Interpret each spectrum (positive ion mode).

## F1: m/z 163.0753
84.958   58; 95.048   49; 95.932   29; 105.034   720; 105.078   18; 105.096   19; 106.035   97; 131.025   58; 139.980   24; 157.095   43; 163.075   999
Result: The ion is C10H11O2+. This scan alone may not settle the call. Estimated probability 0.94. Elutes at 6.3 min.
Chance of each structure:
Allyl benzoate, C=CCOC(=O)c1ccccc1 as [M+H]+, p=0.23
Benzoylacetone, CC(=O)CC(=O)c1ccccc1 as [M+H]+, p=0.19
3-hydroxypropyl benzoate, O=C(OCCCO)c1ccccc1 as [M+H-H2O]+, p=0.03
cyclopropyl benzoate, O=C(OC1CC1)c1ccccc1 as [M+H]+, p=0.03
not listed, p=0.52
Peaks:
m/z 95.048 C6H7O+ (loss of C4H4O)
m/z 105.034 C7H5O+ (loss of C3H6O)
m/z 163.075 C10H11O2+ (precursor)

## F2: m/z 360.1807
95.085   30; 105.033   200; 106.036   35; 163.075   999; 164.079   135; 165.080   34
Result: [M+NH4]+ of C20H22O5; best candidate, uncertain: Di(propylene glycol) dibenzoate, CC(COCC(C)OC(=O)c1ccccc1)OC(=O)c1ccccc1. Estimated probability 0.61. Elutes at 6.3 min.
Chance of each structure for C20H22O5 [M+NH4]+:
Di(propylene glycol) dibenzoate, CC(COCC(C)OC(=O)c1ccccc1)OC(=O)c1ccccc1, p=0.61
2-(2-benzoyloxypropoxy)propyl benzoate, CC(COC(=O)c1ccccc1)OCC(C)OC(=O)c1ccccc1, p=0.14
2-(1-benzoyloxypropan-2-yloxy)propyl benzoate, CC(COC(=O)c1ccccc1)OC(C)COC(=O)c1ccccc1, p=0.06
3-(3-benzoyloxypropoxy)propyl benzoate, O=C(OCCCOCCCOC(=O)c1ccccc1)c1ccccc1, p=0.04
not listed, p=0.15
Peaks:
m/z 105.033 C7H5O+
m/z 163.075 C10H11O2+ (loss of C10H15NO3)

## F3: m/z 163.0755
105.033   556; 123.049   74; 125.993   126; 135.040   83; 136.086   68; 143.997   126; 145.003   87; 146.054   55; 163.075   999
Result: Ion C10H11O2+, likely [M+H]+ of C10H10O2; structure open. Elutes at 6.3 min.

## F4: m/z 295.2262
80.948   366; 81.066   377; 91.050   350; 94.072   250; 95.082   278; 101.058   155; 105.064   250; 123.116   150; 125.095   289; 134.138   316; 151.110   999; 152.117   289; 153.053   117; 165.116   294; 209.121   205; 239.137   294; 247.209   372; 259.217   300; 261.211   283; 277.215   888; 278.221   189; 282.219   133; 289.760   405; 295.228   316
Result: The ion is C18H31O3+. Some main peaks are unassigned, so the spectrum may be mixed. Elutes at 6.4 min.

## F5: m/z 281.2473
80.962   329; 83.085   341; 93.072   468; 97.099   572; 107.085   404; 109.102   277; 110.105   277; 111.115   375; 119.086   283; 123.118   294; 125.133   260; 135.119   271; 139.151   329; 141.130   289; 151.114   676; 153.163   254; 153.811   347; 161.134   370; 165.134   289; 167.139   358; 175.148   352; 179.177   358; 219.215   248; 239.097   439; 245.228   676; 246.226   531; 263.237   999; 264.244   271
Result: The ion is C18H33O2+. Some main peaks are unassigned, so the spectrum may be mixed. Elutes at 6.4 min.

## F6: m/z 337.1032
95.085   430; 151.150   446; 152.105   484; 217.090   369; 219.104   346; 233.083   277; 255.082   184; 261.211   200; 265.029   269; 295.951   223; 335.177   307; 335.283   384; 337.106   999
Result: Best ion formula, uncertain: C18H18NaO5+. This ion alone may not settle the call. Elutes at 6.4 min.

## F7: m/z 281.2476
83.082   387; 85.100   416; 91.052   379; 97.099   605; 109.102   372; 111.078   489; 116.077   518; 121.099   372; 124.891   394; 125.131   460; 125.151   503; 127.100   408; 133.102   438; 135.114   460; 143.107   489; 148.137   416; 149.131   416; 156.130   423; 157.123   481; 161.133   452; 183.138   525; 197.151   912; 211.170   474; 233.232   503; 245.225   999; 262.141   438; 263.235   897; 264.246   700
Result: The ion is C18H33O2+. Some main peaks are unassigned, so the spectrum may be mixed. Elutes at 6.4 min.

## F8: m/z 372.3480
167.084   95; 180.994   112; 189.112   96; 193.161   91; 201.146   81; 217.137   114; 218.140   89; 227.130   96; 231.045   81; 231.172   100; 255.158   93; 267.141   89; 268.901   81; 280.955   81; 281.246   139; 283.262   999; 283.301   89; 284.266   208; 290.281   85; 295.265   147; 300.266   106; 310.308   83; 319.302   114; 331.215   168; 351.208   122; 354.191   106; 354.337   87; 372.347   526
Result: Best ion formula, uncertain: C22H46NO3+. Estimated probability 0.85. Elutes at 6.5 min.
Peaks:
m/z 283.262 C18H35O2+ (loss of C4H11NO)
m/z 283.301 C19H39O+ (loss of C3H7NO2)
m/z 295.265 C19H35O2+ (loss of C3H11NO)
m/z 310.308 C20H40NO+ (loss of C2H6O2)
m/z 354.337 C22H44NO2+ (loss of H2O)
m/z 372.347 C22H46NO3+ (precursor)

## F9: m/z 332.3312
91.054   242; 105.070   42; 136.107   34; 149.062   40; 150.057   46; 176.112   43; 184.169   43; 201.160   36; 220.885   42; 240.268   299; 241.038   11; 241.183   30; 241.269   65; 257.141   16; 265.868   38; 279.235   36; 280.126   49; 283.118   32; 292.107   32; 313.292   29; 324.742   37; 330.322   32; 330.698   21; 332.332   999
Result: Benzyl-dimethyl-tetradecylammonium, CCCCCCCCCCCCCC[N+](C)(C)Cc1ccccc1 or a close isomer (C23H42N, [M]+). Elutes at 6.5 min.

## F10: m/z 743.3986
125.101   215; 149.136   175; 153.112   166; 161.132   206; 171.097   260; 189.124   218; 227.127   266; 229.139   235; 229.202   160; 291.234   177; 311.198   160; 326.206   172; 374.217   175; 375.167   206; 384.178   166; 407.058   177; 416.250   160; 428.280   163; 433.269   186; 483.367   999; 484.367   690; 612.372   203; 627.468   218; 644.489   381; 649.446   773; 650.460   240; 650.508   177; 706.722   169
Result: Best ion formula, uncertain: C34H64O15P+. This scan alone may not settle the call. Elutes at 6.5 min.

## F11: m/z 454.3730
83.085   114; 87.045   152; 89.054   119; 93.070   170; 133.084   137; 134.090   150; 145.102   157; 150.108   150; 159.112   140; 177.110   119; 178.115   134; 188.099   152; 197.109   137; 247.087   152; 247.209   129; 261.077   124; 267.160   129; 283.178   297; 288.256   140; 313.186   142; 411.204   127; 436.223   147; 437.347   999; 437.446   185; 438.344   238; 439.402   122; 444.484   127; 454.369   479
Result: The ion is C23H52NO7+. This scan alone may not settle the call. Some main peaks are unassigned, so the spectrum may be mixed. Elutes at 6.5 min.

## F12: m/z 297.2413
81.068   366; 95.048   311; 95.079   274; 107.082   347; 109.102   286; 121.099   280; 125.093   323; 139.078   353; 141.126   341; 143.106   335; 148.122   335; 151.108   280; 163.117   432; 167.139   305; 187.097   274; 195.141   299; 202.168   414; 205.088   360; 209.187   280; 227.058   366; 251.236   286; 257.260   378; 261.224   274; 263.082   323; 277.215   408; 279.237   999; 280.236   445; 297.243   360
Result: Best ion formula, uncertain: C18H33O3+. Some main peaks are unassigned, so the spectrum may be mixed. Elutes at 6.5 min.

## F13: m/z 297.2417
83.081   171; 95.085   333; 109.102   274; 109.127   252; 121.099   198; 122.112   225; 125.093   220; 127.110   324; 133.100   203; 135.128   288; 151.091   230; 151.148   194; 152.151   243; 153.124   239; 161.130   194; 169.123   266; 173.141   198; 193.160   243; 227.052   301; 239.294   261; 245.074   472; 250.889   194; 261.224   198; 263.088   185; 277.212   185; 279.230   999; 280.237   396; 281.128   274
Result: The ion is C18H33O3+. Some main peaks are unassigned, so the spectrum may be mixed. Elutes at 6.6 min.

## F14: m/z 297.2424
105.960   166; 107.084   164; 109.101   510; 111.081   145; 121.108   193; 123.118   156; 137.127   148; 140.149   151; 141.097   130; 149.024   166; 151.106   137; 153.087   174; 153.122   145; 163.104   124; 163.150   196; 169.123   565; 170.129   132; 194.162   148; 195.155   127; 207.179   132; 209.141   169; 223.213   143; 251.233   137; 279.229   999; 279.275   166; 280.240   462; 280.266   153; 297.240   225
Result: The ion is C18H33O3+. Elutes at 6.6 min.

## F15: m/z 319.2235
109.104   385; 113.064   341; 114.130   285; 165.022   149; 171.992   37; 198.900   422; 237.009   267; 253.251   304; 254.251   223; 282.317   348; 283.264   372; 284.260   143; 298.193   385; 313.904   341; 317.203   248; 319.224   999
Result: The ion is C18H32NaO3+. This ion alone may not settle the call. Some main peaks are unassigned, so the spectrum may be mixed. Elutes at 6.6 min.

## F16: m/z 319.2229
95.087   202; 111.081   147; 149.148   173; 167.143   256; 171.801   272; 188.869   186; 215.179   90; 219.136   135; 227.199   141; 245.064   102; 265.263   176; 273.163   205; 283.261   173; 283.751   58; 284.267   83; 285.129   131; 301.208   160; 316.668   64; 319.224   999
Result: The ion is C18H32NaO3+. This ion alone may not settle the call. Elutes at 6.6 min.

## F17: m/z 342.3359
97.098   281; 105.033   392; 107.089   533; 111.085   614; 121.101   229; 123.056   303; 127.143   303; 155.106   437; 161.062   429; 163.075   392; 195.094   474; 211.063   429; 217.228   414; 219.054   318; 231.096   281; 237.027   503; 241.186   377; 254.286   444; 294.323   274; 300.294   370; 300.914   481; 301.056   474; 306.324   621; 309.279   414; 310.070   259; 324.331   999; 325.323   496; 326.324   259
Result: The ion is C21H44NO2+. This scan alone may not settle the call. Some main peaks are unassigned, so the spectrum may be mixed. Elutes at 6.6 min.

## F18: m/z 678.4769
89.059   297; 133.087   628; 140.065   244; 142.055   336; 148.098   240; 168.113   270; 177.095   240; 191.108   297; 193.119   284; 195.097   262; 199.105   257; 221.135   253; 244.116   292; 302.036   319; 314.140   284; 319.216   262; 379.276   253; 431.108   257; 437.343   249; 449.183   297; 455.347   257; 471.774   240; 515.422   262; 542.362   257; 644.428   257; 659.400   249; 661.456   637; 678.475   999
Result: Best ion formula, uncertain: C35H68NO11+. This spectrum alone may not be enough to confirm it. Elutes at 6.6 min.

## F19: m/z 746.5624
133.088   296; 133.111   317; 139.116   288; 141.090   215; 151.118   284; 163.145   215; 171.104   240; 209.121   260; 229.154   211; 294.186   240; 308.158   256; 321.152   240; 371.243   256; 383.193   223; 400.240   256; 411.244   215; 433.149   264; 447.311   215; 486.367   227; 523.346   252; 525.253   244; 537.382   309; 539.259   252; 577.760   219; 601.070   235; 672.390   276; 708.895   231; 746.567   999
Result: Best ion formula, uncertain: C37H80NO13+. This scan alone may not settle the call. Elutes at 6.7 min.

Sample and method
Study organism: Homo sapiens
Acquired on: maXis
Study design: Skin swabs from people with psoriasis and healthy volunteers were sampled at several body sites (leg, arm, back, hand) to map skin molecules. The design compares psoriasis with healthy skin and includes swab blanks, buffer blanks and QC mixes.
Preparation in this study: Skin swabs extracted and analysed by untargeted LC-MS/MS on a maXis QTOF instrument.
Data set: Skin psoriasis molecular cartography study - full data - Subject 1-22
